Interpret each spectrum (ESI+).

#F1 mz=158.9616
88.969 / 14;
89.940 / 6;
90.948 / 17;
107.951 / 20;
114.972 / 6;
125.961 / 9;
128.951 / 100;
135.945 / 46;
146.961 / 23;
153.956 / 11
Likely inorganic or metal-containing ion. Estimated probability 0.80. Retention time: 3 s.

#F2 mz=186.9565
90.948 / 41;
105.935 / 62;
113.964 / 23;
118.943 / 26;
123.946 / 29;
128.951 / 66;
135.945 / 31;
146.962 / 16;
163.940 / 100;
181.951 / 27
Likely inorganic or metal-containing ion. Estimated probability 0.80. Retention time: 19 s.

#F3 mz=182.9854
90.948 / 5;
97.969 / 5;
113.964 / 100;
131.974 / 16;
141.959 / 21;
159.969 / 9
Likely inorganic or metal-containing ion. Estimated probability 0.80. Retention time: 21 s.

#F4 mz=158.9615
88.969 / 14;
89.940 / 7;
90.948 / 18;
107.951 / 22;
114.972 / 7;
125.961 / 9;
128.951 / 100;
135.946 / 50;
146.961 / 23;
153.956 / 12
Likely inorganic or metal-containing ion. Estimated probability 0.80. Retention time: 24 s.

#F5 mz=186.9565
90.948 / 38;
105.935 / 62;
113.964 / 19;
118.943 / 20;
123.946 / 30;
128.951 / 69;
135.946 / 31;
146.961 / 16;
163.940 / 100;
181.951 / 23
Likely inorganic or metal-containing ion. Estimated probability 0.80. Retention time: 24 s.

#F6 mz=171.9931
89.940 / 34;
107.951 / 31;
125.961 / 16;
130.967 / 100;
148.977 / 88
Likely inorganic or metal-containing ion. Estimated probability 0.80. Retention time: 25 s.

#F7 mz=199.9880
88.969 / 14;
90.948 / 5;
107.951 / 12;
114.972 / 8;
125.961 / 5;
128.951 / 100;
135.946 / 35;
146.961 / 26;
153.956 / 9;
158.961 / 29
Likely inorganic or metal-containing ion. Estimated probability 0.80. Retention time: 25 s.

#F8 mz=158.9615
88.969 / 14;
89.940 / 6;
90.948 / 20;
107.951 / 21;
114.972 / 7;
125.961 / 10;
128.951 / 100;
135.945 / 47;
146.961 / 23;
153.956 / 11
Likely inorganic or metal-containing ion. Estimated probability 0.80. Retention time: 29 s.

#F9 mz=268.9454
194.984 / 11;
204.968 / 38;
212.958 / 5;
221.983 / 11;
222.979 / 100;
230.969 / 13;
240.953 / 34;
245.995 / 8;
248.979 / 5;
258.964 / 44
Likely inorganic or metal-containing ion. Estimated probability 0.80. Retention time: 33 s.

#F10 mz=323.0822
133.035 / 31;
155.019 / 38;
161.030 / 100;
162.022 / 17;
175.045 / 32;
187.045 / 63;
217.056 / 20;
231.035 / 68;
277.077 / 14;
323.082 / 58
Mass differences fit CH2O2 to 277.077, C6H10O5 to 161.030. Retention time: 39 s.

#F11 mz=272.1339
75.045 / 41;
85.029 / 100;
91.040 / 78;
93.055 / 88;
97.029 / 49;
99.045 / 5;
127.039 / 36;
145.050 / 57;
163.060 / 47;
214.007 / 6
Tentatively 2-(alpha-galactosyl)glycerol, OCC(CO)OC1OC(CO)C(O)C(O)C1O or a related isomer (C9H18O8, [M+NH4]+). Likely class: Glycerolipids. Estimated probability 0.60. Retention time: 41 s.
Peak formulas, by exact mass: 163.060 C6H11O5+; 145.050 C6H9O4+; 127.039 C6H7O3+; 99.045 C5H7O2+; 97.029 C5H5O2+; 93.055 C3H9O3+; 91.040 C3H7O3+; 85.029 C4H5O2+; 75.045 C3H7O2+
Structure candidates for C9H18O8 [M+NH4]+, most likely first: 2-(alpha-galactosyl)glycerol, OCC(CO)OC1OC(CO)C(O)C(O)C1O (0.60); OCC(O)COC1OC(CO)C(O)C(O)C1O (0.19); none of these (0.21)

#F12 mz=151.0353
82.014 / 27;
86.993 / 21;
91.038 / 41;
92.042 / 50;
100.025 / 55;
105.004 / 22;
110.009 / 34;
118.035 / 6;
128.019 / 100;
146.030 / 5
Reads as magnesium adduct ion (MgC5H7N2O2+). Estimated probability 0.79. Retention time: 41 s.

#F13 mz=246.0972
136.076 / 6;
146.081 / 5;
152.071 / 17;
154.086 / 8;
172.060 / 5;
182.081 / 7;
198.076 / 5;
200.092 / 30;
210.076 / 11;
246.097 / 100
Tentatively Mycosporine glycine, COC1=C(NCC(=O)O)CC(O)(CO)CC1=O (C10H15NO6, [M+H]+). Estimated probability 0.53. Retention time: 48 s.
Peak formulas, by exact mass: 246.097 precursor; 210.076 C10H12NO4+ (loss of 2 H2O); 200.092 C9H14NO4+ (loss of CH2O2); 198.076 C9H12NO4+ (loss of CH4O2); 182.081 C9H12NO3+ (loss of CH2O2 + H2O); 172.060 C7H10NO4+ (loss of C3H6O2); 154.086 C8H12NO2+ (loss of C2H4O4); 152.071 C8H10NO2+ (loss of C2H6O4); 146.081 C6H12NO3+; 136.076 C8H10NO+
Structure candidates for C10H15NO6 [M+H]+, most likely first: Mycosporine glycine, COC1=C(NCC(=O)O)CC(O)(CO)CC1=O (0.53); none of these (0.47)

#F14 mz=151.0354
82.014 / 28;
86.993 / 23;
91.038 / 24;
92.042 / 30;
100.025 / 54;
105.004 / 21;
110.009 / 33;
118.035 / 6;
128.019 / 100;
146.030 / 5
Reads as magnesium adduct ion (MgC5H7N2O2+). Estimated probability 0.79. Retention time: 52 s.

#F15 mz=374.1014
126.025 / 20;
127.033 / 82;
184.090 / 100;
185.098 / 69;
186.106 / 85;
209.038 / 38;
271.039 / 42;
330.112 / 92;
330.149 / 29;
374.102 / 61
Mass differences fit CO2 to 330.112. Tentative formulas, best first: C14H20N3O7S+, score 0.48. Retention time: 52 s.

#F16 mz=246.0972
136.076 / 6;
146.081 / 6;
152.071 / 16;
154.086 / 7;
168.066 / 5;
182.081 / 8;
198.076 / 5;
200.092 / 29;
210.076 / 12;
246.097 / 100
Tentatively Mycosporine glycine, COC1=C(NCC(=O)O)CC(O)(CO)CC1=O (C10H15NO6, [M+H]+). Likely class: Carboxylic acids and derivatives. Estimated probability 0.53. Retention time: 53 s.
Peak formulas, by exact mass: 246.097 precursor; 210.076 C10H12NO4+ (loss of 2 H2O); 200.092 C9H14NO4+ (loss of CH2O2); 198.076 C9H12NO4+ (loss of CH4O2); 182.081 C9H12NO3+ (loss of CH2O2 + H2O); 168.066 C8H10NO3+ (loss of C2H6O3); 154.086 C8H12NO2+ (loss of C2H4O4); 152.071 C8H10NO2+ (loss of C2H6O4); 146.081 C6H12NO3+; 136.076 C8H10NO+
Structure candidates for C10H15NO6 [M+H]+, most likely first: Mycosporine glycine, COC1=C(NCC(=O)O)CC(O)(CO)CC1=O (0.53); none of these (0.47)

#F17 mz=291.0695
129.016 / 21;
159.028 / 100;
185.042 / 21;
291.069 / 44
[M+Na]+ of C10H12N4O5, probably Inosine, O=c1nc[nH]c2c1ncn2C1OC(CO)C(O)C1O. This scan alone may not settle the call. Estimated probability 0.70. Retention time: 54 s.
Peak formulas, by exact mass: 291.069 precursor; 185.042 C6H10NaO5+; 159.028 C5H4N4NaO+; 129.016 C3H6NaO4+
Structure candidates for C10H12N4O5 [M+Na]+, most likely first: Inosine, O=c1nc[nH]c2c1ncn2C1OC(CO)C(O)C1O (0.70); O=C1N=CN=C2C1C=NN2C1OC(CO)C(O)C1O (0.03); none of these (0.27)

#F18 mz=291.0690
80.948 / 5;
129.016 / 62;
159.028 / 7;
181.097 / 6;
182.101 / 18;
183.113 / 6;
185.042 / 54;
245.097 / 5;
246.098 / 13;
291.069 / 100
Mass differences fit C5H8O4 to 159.028, C6H10O5 to 129.016. Retention time: 60 s.

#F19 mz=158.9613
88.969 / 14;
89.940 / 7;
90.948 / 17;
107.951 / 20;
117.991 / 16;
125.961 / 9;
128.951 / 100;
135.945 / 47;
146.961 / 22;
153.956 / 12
Likely inorganic or metal-containing ion. Estimated probability 0.80. Retention time: 63 s.

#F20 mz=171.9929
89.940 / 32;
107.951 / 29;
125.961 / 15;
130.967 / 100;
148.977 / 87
Likely inorganic or metal-containing ion. Estimated probability 0.80. Retention time: 63 s.

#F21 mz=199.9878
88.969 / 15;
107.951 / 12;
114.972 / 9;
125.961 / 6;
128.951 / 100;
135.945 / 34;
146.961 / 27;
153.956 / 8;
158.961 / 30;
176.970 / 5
Likely inorganic or metal-containing ion. Estimated probability 0.80. Retention time: 63 s.

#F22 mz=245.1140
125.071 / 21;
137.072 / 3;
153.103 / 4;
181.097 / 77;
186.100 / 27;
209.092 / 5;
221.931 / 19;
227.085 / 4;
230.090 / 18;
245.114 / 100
Best ion formula, uncertain: C10H17N2O5+. This scan alone may not settle the call. Estimated probability 0.77. Retention time: 63 s.
Peak formulas, by exact mass: 245.114 precursor; 230.090 C9H14N2O5+•; 181.097 C9H13N2O2+ (loss of CH2O2 + H2O); 153.103 C8H13N2O+ (loss of C2H4O4); 137.072 C7H9N2O+; 125.071 C6H9N2O+

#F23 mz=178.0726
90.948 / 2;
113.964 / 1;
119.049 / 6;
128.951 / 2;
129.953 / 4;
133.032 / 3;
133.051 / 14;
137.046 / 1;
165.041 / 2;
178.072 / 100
Best ion formula, uncertain: C7H8N5O+. Estimated probability 0.51. Retention time: 63 s.
Peak formulas, by exact mass: 178.072 precursor; 137.046 C5H5N4O+ (loss of C2H3N); 133.051 C6H5N4+ (loss of CH3NO); 119.049 C6H5N3+•

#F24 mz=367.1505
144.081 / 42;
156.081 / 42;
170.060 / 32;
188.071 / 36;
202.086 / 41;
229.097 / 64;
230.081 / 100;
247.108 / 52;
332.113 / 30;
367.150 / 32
Likely 1-beta-D-Glucopyranosyl-L-tryptophan, NC(Cc1cn(C2OC(CO)C(O)C(O)C2O)c2ccccc12)C(=O)O or a close isomer (C17H22N2O7, [M+H]+). Estimated probability 0.75. Retention time: 66 s.
Peak formulas, by exact mass: 367.150 precursor; 332.113 C17H18NO6+ (loss of H2O + NH3); 247.108 C13H15N2O3+; 230.081 C13H12NO3+; 229.097 C13H13N2O2+; 202.086 C12H12NO2+; 188.071 C11H10NO2+; 170.060 C11H8NO+; 156.081 C11H10N+; 144.081 C10H10N+
Structure candidates for C17H22N2O7 [M+H]+, most likely first: Tryptophan 2-C-mannoside, NC(Cc1c(C2OC(CO)C(O)C(O)C2O)[nH]c2ccccc12)C(=O)O (0.30); O=C(O)C1Cc2c([nH]c3ccccc23)C(C(O)C(O)C(O)C(O)CO)N1 (0.12); 1-beta-D-Glucopyranosyl-L-tryptophan, NC(Cc1cn(C2OC(CO)C(O)C(O)C2O)c2ccccc12)C(=O)O (0.10); none of these (0.48)

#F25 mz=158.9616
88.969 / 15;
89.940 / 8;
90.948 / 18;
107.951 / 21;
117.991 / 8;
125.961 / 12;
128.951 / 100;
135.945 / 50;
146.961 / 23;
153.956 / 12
Likely inorganic or metal-containing ion. Estimated probability 0.80. Retention time: 68 s.

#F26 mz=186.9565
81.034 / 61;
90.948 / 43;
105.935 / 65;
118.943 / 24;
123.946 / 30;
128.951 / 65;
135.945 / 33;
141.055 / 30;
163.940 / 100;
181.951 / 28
Likely inorganic or metal-containing ion. Estimated probability 0.80. Retention time: 69 s.

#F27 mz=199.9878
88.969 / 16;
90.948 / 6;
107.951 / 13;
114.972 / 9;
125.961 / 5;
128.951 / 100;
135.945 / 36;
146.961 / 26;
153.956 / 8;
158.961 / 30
Likely inorganic or metal-containing ion. Estimated probability 0.80. Retention time: 70 s.

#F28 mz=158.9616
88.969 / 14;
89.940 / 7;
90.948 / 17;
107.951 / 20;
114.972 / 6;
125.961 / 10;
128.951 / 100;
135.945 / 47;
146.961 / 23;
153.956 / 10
Likely inorganic or metal-containing ion. Estimated probability 0.80. Retention time: 73 s.

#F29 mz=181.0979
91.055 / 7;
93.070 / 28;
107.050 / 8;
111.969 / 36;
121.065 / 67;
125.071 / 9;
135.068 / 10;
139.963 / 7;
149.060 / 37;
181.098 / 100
Fragments with one fitting formula: 125.071 C6H9N2O+, 121.065 C8H9O+, 107.050 C7H7O+, 93.070 C7H9+, 91.055 C7H7+. Retention time: 73 s.

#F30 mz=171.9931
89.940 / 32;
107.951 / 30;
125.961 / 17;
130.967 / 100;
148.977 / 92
Likely inorganic or metal-containing ion. Estimated probability 0.80. Retention time: 74 s.

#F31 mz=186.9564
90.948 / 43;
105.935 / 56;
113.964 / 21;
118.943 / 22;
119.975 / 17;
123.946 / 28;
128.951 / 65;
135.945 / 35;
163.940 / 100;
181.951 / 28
Likely inorganic or metal-containing ion. Estimated probability 0.80. Retention time: 75 s.

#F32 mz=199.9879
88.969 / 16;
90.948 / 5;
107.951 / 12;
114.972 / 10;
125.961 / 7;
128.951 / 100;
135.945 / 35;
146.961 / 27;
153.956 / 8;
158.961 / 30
Likely inorganic or metal-containing ion. Estimated probability 0.80. Retention time: 77 s.

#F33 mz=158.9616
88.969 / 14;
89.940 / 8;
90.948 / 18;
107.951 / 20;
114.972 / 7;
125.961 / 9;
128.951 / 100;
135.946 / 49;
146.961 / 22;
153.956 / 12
Likely inorganic or metal-containing ion. Estimated probability 0.80. Retention time: 78 s.

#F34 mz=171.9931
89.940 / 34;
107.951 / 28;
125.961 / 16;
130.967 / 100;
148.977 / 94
Likely inorganic or metal-containing ion. Estimated probability 0.80. Retention time: 79 s.

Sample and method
Organism: Stachytarpheta cayennensis
MS platform: Q Exactive
Latitude and longitude as deposited: 21.64 N, 158.07 W
Extract: methanol-water (4:1)
Material: plant
Method: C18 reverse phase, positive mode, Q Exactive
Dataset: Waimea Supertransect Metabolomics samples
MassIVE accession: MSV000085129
